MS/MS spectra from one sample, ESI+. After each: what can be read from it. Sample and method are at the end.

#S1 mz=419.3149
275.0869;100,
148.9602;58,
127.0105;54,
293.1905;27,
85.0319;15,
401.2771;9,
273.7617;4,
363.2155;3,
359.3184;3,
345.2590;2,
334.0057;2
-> Best ion formula, uncertain: C26H43O4+. This scan alone may not settle the call. Some main peaks are unassigned, so the spectrum may be mixed. Observed at 14.2 min.

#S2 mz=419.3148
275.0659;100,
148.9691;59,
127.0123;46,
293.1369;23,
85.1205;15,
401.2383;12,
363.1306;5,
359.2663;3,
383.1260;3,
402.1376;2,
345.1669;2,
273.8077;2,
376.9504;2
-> Composition C26H43O4+; not identified further. This scan alone may not settle the call. Some main peaks are unassigned, so the spectrum may be mixed. Observed at 14.4 min.

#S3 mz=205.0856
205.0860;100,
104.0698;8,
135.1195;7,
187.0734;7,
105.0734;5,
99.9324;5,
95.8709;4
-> Best ion formula, uncertain: C12H13O3+. This scan alone may not settle the call. Observed at 14.2 min.

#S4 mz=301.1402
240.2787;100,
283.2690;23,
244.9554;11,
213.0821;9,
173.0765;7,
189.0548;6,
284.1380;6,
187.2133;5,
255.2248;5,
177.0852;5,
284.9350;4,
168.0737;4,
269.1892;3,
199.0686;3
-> Composition C16H22NaO4+; not identified further. This ion alone may not settle the call. Observed at 14.1 min.

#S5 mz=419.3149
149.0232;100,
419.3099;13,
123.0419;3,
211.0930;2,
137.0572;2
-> Best ion formula, uncertain: C26H43O4+. Observed at 14.2 min.
Possible structures for C26H42O4 [M+H]+ (probability): Diisononyl phthalate, CC(C)CCCCCCOC(=O)c1ccccc1C(=O)OCCCCCCC(C)C (11%); CCCCC(C)COC(=O)c1ccccc1C(=O)OCCC(C)CC(C)CCCC (7%); 1-O-dodecyl 2-O-(4-methylpentyl) benzene-1,2-dicarboxylate, CCCCCCCCCCCCOC(=O)c1ccccc1C(=O)OCCCC(C)C (5%); Octyl decyl phthalate, CCCCCCCCCCOC(=O)c1ccccc1C(=O)OCCCCCCCC (5%); Dinonyl phthalate, CCCCCCCCCOC(=O)c1ccccc1C(=O)OCCCCCCCCC (4%); other (68%)
Peak assignments: 149.0232 = C8H5O3+

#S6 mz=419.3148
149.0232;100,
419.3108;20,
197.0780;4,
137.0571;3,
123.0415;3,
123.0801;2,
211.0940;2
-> Likely formula C26H42O4 ([M+H]+, ion C26H43O4+). This scan alone may not settle the call. Observed at 14.3 min.
Possible structures for C26H42O4 [M+H]+ (probability): Diisononyl phthalate, CC(C)CCCCCCOC(=O)c1ccccc1C(=O)OCCCCCCC(C)C (24%); Octyl decyl phthalate, CCCCCCCCCCOC(=O)c1ccccc1C(=O)OCCCCCCCC (4%); 2-O-(5-methylhexyl) 1-O-undecyl benzene-1,2-dicarboxylate, CCCCCCCCCCCOC(=O)c1ccccc1C(=O)OCCCCC(C)C (3%); 1-O-dodecyl 2-O-(4-methylpentyl) benzene-1,2-dicarboxylate, CCCCCCCCCCCCOC(=O)c1ccccc1C(=O)OCCCC(C)C (3%); Dinonyl phthalate, CCCCCCCCCOC(=O)c1ccccc1C(=O)OCCCCCCCCC (3%); other (63%)
Peak assignments: 149.0232 = C8H5O3+; 419.3108 = precursor

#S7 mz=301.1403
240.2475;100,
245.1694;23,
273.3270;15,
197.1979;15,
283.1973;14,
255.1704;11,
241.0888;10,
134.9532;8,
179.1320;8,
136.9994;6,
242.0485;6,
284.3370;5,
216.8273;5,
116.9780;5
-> Best ion formula, uncertain: C16H22NaO4+. This scan alone may not settle the call. Observed at 13.8 min.

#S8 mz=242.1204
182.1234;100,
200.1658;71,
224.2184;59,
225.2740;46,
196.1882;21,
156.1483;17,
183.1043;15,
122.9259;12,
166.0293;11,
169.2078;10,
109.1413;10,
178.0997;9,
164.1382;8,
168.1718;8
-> No confident formula. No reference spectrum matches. Observed at 13.9 min.

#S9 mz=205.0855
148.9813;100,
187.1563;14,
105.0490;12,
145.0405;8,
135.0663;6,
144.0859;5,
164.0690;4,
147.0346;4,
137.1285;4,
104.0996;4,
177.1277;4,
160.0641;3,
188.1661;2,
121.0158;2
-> Best ion formula, uncertain: C12H13O3+. This scan alone may not settle the call. Some main peaks are unassigned, so the spectrum may be mixed. Observed at 14.0 min.

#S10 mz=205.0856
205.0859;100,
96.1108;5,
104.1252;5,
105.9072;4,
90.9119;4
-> Composition C12H13O3+; not identified further. This scan alone may not settle the call. Observed at 13.9 min.

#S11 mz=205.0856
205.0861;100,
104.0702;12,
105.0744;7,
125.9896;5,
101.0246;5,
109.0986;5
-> Best ion formula, uncertain: C12H13O3+. Observed at 14.5 min.

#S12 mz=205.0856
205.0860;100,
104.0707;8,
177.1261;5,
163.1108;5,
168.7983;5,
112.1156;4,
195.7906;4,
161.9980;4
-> Best ion formula, uncertain: C12H13O3+. This scan alone may not settle the call. Observed at 14.3 min.

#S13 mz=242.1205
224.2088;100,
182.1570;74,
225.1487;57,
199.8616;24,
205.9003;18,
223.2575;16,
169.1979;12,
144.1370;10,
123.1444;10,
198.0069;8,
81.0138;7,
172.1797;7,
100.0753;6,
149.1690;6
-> Best ion formula, uncertain: C12H20NO2S+. This scan alone may not settle the call. Some main peaks are unassigned, so the spectrum may be mixed. Observed at 14.3 min.

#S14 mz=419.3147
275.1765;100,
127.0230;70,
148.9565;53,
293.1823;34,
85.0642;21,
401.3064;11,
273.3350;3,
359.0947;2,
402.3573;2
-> Best ion formula, uncertain: C26H43O4+. This scan alone may not settle the call. Some main peaks are unassigned, so the spectrum may be mixed. Observed at 14.0 min.

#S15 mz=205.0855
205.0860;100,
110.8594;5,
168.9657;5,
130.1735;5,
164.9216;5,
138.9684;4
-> Best ion formula, uncertain: C12H13O3+. This scan alone may not settle the call. Observed at 14.0 min.

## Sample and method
MS platform: LTQ Velos ETD
Sample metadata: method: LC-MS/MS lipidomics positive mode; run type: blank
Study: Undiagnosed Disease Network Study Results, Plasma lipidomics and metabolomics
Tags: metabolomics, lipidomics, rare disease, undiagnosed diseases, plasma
